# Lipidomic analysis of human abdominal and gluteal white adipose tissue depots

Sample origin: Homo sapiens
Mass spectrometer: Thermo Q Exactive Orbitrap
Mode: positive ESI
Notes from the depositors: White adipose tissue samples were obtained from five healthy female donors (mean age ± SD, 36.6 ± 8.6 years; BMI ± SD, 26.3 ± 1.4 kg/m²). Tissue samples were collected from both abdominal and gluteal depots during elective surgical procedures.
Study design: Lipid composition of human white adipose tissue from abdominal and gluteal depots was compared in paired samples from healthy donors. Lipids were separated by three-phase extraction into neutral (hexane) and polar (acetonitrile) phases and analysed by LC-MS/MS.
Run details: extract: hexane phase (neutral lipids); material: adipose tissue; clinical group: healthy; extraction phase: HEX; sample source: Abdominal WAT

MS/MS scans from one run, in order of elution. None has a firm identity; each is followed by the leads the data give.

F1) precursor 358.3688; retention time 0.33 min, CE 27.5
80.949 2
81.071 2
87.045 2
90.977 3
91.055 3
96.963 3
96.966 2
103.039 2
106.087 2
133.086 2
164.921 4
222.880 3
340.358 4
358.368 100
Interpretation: The ion is C22H48NO2+. The spectrum may be mixed.

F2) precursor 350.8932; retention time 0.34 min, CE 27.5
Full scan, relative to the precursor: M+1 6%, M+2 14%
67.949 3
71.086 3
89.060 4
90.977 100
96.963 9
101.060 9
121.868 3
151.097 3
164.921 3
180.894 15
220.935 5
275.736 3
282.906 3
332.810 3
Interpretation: Likely inorganic or metal-containing ion.

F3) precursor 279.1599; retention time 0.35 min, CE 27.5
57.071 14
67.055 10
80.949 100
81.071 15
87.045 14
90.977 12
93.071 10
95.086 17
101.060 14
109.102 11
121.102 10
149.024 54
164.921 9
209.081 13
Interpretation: Ion formula probably C16H23O4+. The spectrum may be mixed.
Fragment ions: m/z 57.071 C4H9+; m/z 67.055 C5H7+; m/z 81.071 C6H9+; m/z 87.045 C4H7O2+; m/z 93.071 C7H9+; m/z 95.086 C7H11+; m/z 101.060 C5H9O2+; m/z 109.102 C8H13+; m/z 149.024 C8H5O3+; m/z 209.081 C11H13O4+
Possible structures for C16H22O4 [M+H]+ (probability): Octyl hydrogen phthalate, CCCCCCCCOC(=O)c1ccccc1C(=O)O 7%; MEHP, CCCCC(CC)COC(=O)c1ccccc1C(=O)O 5%; Dibutyl phthalate, CCCCOC(=O)c1ccccc1C(=O)OCCCC 4%; other 84%

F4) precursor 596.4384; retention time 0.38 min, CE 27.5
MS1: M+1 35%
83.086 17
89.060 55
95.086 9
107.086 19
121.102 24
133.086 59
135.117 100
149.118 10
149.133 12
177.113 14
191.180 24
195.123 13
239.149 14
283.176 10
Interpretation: Ion formula probably C30H62NO10+.
Fragment ions: m/z 83.086 C6H11+; m/z 89.060 C4H9O2+; m/z 95.086 C7H11+; m/z 107.086 C8H11+; m/z 133.086 C6H13O3+; m/z 149.118 C7H17O3+; m/z 149.133 C11H17+; m/z 177.113 C8H17O4+; m/z 191.180 C14H23+; m/z 195.123 C8H19O5+; m/z 283.176 C12H27O7+

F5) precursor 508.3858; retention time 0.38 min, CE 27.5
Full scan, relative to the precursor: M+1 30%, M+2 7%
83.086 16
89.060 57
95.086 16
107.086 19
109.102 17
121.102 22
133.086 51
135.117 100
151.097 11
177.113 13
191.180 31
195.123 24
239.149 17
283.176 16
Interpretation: Likely formula C26H50O8 ([M+NH4]+, ion C26H54NO8+).
Fragment ions: m/z 83.086 C6H11+; m/z 89.060 C4H9O2+; m/z 95.086 C7H11+; m/z 107.086 C8H11+; m/z 109.102 C8H13+; m/z 133.086 C6H13O3+; m/z 151.097 C6H15O4+; m/z 177.113 C8H17O4+; m/z 191.180 C14H23+; m/z 195.123 C8H19O5+; m/z 239.149 C10H23O6+; m/z 283.176 C12H27O7+

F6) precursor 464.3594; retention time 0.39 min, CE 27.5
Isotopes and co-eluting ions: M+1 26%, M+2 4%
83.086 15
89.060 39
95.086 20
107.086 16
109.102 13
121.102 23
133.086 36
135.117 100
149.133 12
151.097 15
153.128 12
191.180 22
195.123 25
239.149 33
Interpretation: Ion formula probably C24H50NO7+. This spectrum alone may not be enough to confirm it.
Fragment ions: m/z 83.086 C6H11+; m/z 95.086 C7H11+; m/z 107.086 C8H11+; m/z 109.102 C8H13+; m/z 149.133 C11H17+; m/z 151.097 C6H15O4+; m/z 153.128 C10H17O+; m/z 191.180 C14H23+; m/z 195.123 C8H19O5+; m/z 239.149 C10H23O6+
Possible structures for C24H46O7 [M+NH4]+ (probability): Tetraethylene glycol di(2-ethylhexanoate), CCCCC(CC)C(=O)OCCOCCOCCOCCOC(=O)C(CC)CCCC 48%; 2-[2-[2-(2-octanoyloxyethoxy)ethoxy]ethoxy]ethyl octanoate, CCCCCCCC(=O)OCCOCCOCCOCCOC(=O)CCCCCCC 3%; other 49%

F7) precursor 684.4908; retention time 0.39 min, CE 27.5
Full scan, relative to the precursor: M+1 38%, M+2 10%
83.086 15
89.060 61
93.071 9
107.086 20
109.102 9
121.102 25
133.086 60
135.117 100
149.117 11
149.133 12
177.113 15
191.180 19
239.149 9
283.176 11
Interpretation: Likely formula C34H66O12 ([M+NH4]+, ion C34H70NO12+).
Fragment ions: m/z 83.086 C6H11+; m/z 89.060 C4H9O2+; m/z 93.071 C7H9+; m/z 107.086 C8H11+; m/z 109.102 C8H13+; m/z 133.086 C6H13O3+; m/z 149.117 C7H17O3+; m/z 149.133 C11H17+; m/z 177.113 C8H17O4+; m/z 191.180 C14H23+; m/z 239.149 C10H23O6+; m/z 283.176 C12H27O7+
Possible structures for C34H66O12 [M+NH4]+ (probability): CC(C)CC(C)(C#CC(C)(CC(C)C)OCCOCCOCCOCCOCCO)OCCOCCOCCOCCOCCO 35%; other 65%

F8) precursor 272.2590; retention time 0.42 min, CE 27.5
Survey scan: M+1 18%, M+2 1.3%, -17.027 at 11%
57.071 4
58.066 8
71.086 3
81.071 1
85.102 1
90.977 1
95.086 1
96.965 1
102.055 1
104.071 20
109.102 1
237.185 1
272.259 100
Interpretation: Tentatively 2-(Dodecyldimethylammonio)acetate, CCCCCCCCCCCC[N+](C)(C)CC(=O)[O-] or a related isomer (C16H33NO2, [M+H]+). Likely class: Carboxylic acids and derivatives.
Fragment ions: m/z 57.071 C4H9+; m/z 58.066 C3H8N+; m/z 71.086 C5H11+; m/z 85.102 C6H13+; m/z 95.086 C7H11+; m/z 104.071 C4H10NO2+; m/z 272.259 C16H34NO2+ precursor
Possible structures for C16H33NO2 [M+H]+ (probability): 2-(Dodecyldimethylammonio)acetate, CCCCCCCCCCCC[N+](C)(C)CC(=O)[O-] 70%; other 30%

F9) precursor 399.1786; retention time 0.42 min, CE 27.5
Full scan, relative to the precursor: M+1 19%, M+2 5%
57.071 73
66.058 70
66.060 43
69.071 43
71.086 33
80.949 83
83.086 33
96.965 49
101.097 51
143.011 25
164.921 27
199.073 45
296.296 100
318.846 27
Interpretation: The ion is C18H32KO7+. Another ion of the same compound would help confirm this. Some main peaks are unassigned, so the spectrum may be mixed.

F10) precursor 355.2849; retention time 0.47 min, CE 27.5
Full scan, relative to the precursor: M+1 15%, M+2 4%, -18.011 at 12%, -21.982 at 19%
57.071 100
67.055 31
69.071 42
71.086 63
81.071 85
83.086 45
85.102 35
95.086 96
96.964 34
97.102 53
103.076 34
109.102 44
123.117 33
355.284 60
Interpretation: Tentative formulas, best first: C21H39O4+ 0.87. If right, neutral C21H38O4, [M+H]+. If C21H39O4+: fragment formulas: 109.102 C8H13+, 103.076 C5H11O2+, 97.102 C7H13+, 95.086 C7H11+, 85.102 C6H13+, 83.086 C6H11+, 81.071 C6H9+, 71.086 C5H11+, 69.071 C5H9+, 67.055 C5H7+, 57.071 C4H9+. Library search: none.

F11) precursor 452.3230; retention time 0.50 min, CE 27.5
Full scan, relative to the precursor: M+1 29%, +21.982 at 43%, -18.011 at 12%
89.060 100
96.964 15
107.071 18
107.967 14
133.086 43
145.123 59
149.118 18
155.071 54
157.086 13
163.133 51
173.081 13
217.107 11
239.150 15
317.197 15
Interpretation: Likely Bis[2-(2-butoxyethoxy)ethyl] hexandioate, CCCCOCCOCCOC(=O)CCCCC(=O)OCCOCCOCCCC (C22H42O8, [M+NH4]+).
Fragment ions: m/z 89.060 C4H9O2+; m/z 107.071 C4H11O3+; m/z 133.086 C6H13O3+; m/z 145.123 C8H17O2+; m/z 149.118 C7H17O3+; m/z 155.071 C8H11O3+; m/z 157.086 C8H13O3+; m/z 163.133 C8H19O3+; m/z 173.081 C8H13O4+; m/z 217.107 C10H17O5+; m/z 239.150 C10H23O6+
Possible structures for C22H42O8 [M+NH4]+ (probability): Bis[2-(2-butoxyethoxy)ethyl] hexandioate, CCCCOCCOCCOC(=O)CCCCC(=O)OCCOCCOCCCC 71%; other 29%

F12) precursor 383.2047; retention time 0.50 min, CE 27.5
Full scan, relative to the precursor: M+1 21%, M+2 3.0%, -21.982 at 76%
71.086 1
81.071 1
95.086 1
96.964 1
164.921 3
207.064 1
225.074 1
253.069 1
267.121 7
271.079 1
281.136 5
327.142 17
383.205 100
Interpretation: Likely Tributyl citrate, CCCCOC(=O)CC(O)(CC(=O)OCCCC)C(=O)OCCCC (C18H32O7, [M+Na]+). Likely class: Carboxylic acids and derivatives.
Fragment ions: m/z 207.064 C9H12NaO4+; m/z 267.121 C12H20NaO5+; m/z 281.136 C13H22NaO5+; m/z 327.142 C14H24NaO7+; m/z 383.205 C18H32NaO7+ precursor
Possible structures for C18H32O7 [M+Na]+ (probability): Tributyl citrate, CCCCOC(=O)CC(O)(CC(=O)OCCCC)C(=O)OCCCC 89%; tris(2-methylpropyl) 2-hydroxypropane-1,2,3-tricarboxylate, CC(C)COC(=O)CC(O)(CC(=O)OCC(C)C)C(=O)OCC(C)C 6%; other 5%

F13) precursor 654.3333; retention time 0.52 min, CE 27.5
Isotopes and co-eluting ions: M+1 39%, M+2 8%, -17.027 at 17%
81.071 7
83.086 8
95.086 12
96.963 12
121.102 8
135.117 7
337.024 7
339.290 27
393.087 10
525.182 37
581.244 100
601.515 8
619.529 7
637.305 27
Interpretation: Ion formula probably C33H54NO8P2+. This spectrum alone may not be enough to confirm it.
Fragment ions: m/z 81.071 C6H9+; m/z 83.086 C6H11+; m/z 95.086 C7H11+; m/z 337.024 C11H15O8P2+; m/z 339.290 C21H39O3+; m/z 393.087 C15H23O8P2+; m/z 525.182 C25H35O8P2+; m/z 581.244 C29H43O8P2+
Possible structures for C33H50O8P2 [M+NH4]+ (probability): CC(C)(C)c1ccc(OP2(=O)OCC3(CO2)COP(=O)(Oc2ccc(C(C)(C)C)cc2C(C)(C)C)OC3)c(C(C)(C)C)c1 34%; other 66%

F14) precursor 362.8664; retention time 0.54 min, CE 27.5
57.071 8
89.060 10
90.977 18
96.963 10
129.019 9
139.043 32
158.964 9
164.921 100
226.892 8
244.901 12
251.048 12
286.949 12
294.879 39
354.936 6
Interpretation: Likely inorganic or metal-containing ion. This scan alone may not settle the call. The spectrum may be mixed.

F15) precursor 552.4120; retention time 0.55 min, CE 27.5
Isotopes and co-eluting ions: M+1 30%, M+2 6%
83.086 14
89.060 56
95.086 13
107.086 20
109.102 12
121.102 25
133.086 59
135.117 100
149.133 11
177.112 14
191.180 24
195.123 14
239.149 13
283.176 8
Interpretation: Ion formula probably C28H58NO9+.
Fragment ions: m/z 83.086 C6H11+; m/z 89.060 C4H9O2+; m/z 95.086 C7H11+; m/z 107.086 C8H11+; m/z 109.102 C8H13+; m/z 133.086 C6H13O3+; m/z 149.133 C11H17+; m/z 177.112 C8H17O4+; m/z 191.180 C14H23+; m/z 195.123 C8H19O5+; m/z 239.149 C10H23O6+; m/z 283.176 C12H27O7+

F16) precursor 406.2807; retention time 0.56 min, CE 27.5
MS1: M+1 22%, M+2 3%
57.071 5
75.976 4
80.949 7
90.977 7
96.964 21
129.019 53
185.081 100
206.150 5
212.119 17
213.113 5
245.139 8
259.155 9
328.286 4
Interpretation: Tentatively CCCCCCOC(=O)C(O)(CC(=O)OCCCC)CC(=O)OCCCC or a related isomer (C20H36O7, [M+NH4]+). Likely class: Carboxylic acids and derivatives.
Fragment ions: m/z 57.071 C4H9+; m/z 129.019 C5H5O4+; m/z 185.081 C9H13O4+; m/z 213.113 C11H17O4+; m/z 245.139 C12H21O5+; m/z 259.155 C13H23O5+; m/z 328.286 C19H38NO3+
Possible structures for C20H36O7 [M+NH4]+ (probability): CCCCCCOC(=O)C(O)(CC(=O)OCCCC)CC(=O)OCCCC 41%; CCCCCCOC(=O)CC(O)(CC(=O)OCCCC)C(=O)OCCCC (in silico) 7%; other 52%

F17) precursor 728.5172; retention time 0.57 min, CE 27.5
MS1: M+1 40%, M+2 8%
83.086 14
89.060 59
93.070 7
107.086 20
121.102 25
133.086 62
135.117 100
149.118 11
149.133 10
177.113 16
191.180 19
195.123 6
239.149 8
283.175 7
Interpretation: Ion formula probably C36H74NO13+. This spectrum alone may not be enough to confirm it.
Fragment ions: m/z 83.086 C6H11+; m/z 89.060 C4H9O2+; m/z 93.070 C7H9+; m/z 107.086 C8H11+; m/z 133.086 C6H13O3+; m/z 149.118 C7H17O3+; m/z 149.133 C11H17+; m/z 177.113 C8H17O4+; m/z 191.180 C14H23+; m/z 195.123 C8H19O5+
Possible structures for C36H70O13 [M+NH4]+ (probability): CCCCCCCCCC(=O)OCCOCCOCCOCCOCCOCCOCCOCCOCCOCCOC(=O)CCCCC 12%; CCCCC(CC)C(=O)OCCOCCOCCOCCOCCOCCOCCOCCOCCOCCOC(=O)C(CC)CCCC 8%; CCCCCCCC(=O)OCCOCCOCCOCCOCCOCCOCCOCCOCCOCCOC(=O)C(CC)CCCC 4%; other 76%

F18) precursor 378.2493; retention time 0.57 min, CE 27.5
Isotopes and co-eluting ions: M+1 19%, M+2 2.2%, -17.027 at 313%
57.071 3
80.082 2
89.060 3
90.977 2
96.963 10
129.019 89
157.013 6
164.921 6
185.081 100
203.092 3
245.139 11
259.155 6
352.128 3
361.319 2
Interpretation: Likely Tributyl citrate, CCCCOC(=O)CC(O)(CC(=O)OCCCC)C(=O)OCCCC (C18H32O7, [M+NH4]+). Likely class: Carboxylic acids and derivatives.
Fragment ions: m/z 129.019 C5H5O4+; m/z 157.013 C6H5O5+; m/z 185.081 C9H13O4+; m/z 245.139 C12H21O5+; m/z 259.155 C13H23O5+
Possible structures for C18H32O7 [M+NH4]+ (probability): Tributyl citrate, CCCCOC(=O)CC(O)(CC(=O)OCCCC)C(=O)OCCCC 73%; tris(2-methylpropyl) 2-hydroxypropane-1,2,3-tricarboxylate, CC(C)COC(=O)CC(O)(CC(=O)OCC(C)C)C(=O)OCC(C)C 5%; dibutyl 2-(1-butylperoxyethenyl)-2-hydroxybutanedioate, C=C(OOCCCC)C(O)(CC(=O)OCCCC)C(=O)OCCCC 3%; other 19%

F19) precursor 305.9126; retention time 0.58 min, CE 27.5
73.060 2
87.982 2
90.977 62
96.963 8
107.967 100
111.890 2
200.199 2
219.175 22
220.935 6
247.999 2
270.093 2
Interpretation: Likely inorganic or metal-containing ion.

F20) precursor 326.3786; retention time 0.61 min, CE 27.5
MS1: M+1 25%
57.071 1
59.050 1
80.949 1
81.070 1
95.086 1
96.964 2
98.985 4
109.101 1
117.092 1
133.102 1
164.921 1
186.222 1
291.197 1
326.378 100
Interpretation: Ion formula probably C22H48N+.

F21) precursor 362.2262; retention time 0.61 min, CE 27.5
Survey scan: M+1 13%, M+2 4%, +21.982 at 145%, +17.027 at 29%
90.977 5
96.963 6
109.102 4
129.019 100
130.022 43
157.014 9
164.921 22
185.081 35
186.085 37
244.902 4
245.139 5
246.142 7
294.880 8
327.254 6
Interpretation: Likely Tributyl citrate, CCCCOC(=O)CC(O)(CC(=O)OCCCC)C(=O)OCCCC (C18H32O7, [M+H]+). Likely class: Carboxylic acids and derivatives. What was isolated is the M+1 isotope of that ion.

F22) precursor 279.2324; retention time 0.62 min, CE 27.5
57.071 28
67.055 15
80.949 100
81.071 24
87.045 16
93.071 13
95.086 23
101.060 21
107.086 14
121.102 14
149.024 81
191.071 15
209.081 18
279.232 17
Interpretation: Ion formula probably C18H31O2+. This scan alone may not settle the call. The spectrum may be mixed.

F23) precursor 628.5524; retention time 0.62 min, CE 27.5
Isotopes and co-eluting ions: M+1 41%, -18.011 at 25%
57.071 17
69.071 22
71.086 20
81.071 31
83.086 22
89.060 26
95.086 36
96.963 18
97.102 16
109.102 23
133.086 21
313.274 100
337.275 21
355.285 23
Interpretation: The ion is C37H74NO6+. Likely class: Glycerolipids.
Fragment ions: m/z 57.071 C4H9+; m/z 69.071 C5H9+; m/z 71.086 C5H11+; m/z 81.071 C6H9+; m/z 83.086 C6H11+; m/z 95.086 C7H11+; m/z 97.102 C7H13+; m/z 109.102 C8H13+; m/z 337.275 C21H37O3+; m/z 355.285 C21H39O4+

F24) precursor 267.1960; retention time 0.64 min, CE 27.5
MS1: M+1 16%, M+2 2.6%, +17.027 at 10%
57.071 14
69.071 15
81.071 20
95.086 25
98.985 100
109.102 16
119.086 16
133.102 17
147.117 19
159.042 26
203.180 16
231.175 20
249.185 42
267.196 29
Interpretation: The ion is C16H27O3+.
Fragment ions: m/z 57.071 C4H9+; m/z 69.071 C5H9+; m/z 81.071 C6H9+; m/z 95.086 C7H11+; m/z 109.102 C8H13+; m/z 119.086 C9H11+; m/z 133.102 C10H13+; m/z 147.117 C11H15+; m/z 203.180 C15H23+; m/z 231.175 C16H23O+; m/z 249.185 C16H25O2+; m/z 267.196 C16H27O3+ precursor

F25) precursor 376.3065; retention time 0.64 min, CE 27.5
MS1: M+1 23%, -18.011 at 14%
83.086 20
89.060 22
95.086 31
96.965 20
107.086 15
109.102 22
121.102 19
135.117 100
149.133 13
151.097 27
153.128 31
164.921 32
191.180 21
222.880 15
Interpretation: Ion formula probably C20H42NO5+.
Fragment ions: m/z 83.086 C6H11+; m/z 95.086 C7H11+; m/z 107.086 C8H11+; m/z 109.102 C8H13+; m/z 149.133 C11H17+; m/z 151.097 C6H15O4+; m/z 153.128 C10H17O+; m/z 191.180 C14H23+

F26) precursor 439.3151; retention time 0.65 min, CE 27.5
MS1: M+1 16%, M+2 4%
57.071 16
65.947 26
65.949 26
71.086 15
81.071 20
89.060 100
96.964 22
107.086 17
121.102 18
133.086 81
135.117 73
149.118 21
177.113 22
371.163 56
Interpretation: By mass alone: 149.118 C7H17O3+, 133.086 C6H13O3+, 107.086 C8H11+, 89.060 C4H9O2+, 81.071 C6H9+, 71.086 C5H11+, 57.071 C4H9+. Often a marker: 133.086 (polyethylene glycol unit), 89.060 (polyethylene glycol unit); isomers are possible. No formula scored well. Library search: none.

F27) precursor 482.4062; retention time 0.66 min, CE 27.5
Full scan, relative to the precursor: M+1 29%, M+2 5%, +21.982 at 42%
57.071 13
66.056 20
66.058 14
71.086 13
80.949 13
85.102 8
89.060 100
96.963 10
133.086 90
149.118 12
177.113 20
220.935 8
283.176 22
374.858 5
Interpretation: Likely formula C25H52O7 ([M+NH4]+, ion C25H56NO7+). Likely class: Organooxygen compounds.
Fragment ions: m/z 57.071 C4H9+; m/z 71.086 C5H11+; m/z 85.102 C6H13+; m/z 149.118 C7H17O3+; m/z 283.176 C12H27O7+
Possible structures for C25H52O7 [M+NH4]+ (probability): CCCCCCCCCCCCCOCCOCCOCCOCCOCCOCCO 14%; CCCCCCCCCCCC(C)OCCOCCOCCOCCOCCOCCO (in silico) 8%; other 78%

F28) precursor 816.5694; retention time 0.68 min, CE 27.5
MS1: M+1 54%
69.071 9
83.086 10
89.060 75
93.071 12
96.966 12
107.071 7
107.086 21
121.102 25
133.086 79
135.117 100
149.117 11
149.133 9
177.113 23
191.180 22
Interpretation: Ion formula probably C40H82NO15+. This spectrum alone may not be enough to confirm it.
Fragment ions: m/z 69.071 C5H9+; m/z 83.086 C6H11+; m/z 89.060 C4H9O2+; m/z 93.071 C7H9+; m/z 107.071 C4H11O3+; m/z 107.086 C8H11+; m/z 133.086 C6H13O3+; m/z 149.117 C7H17O3+; m/z 149.133 C11H17+; m/z 177.113 C8H17O4+; m/z 191.180 C14H23+
Possible structures for C40H78O15 [M+NH4]+ (probability): CCCCCCCC(=O)OCCOCCOCCOCCOCCOCCOCCOCCOCCOCCOCCOCCOC(=O)CCCCCCC 31%; CCCCCCCCCC(=O)OCCOCCOCCOCCOCCOCCOCCOCCOCCOCCOCCOCCOC(=O)CCCCC 8%; CCCCC(CC)C(=O)OCCOCCOCCOCCOCCOCCOCCOCCOCCOCCOCCOCCOC(=O)C(CC)CCCC 8%; CCCCCCCC(=O)OCCOCCOCCOCCOCCOCCOCCOCCOCCOCCOCCOCCOC(=O)C(CC)CCCC 6%; other 47%

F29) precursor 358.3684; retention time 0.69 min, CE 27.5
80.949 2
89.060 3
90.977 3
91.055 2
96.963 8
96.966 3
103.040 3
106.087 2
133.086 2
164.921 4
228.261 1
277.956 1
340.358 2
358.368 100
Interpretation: The ion is C22H48NO2+. This scan alone may not settle the call. The spectrum may be mixed.
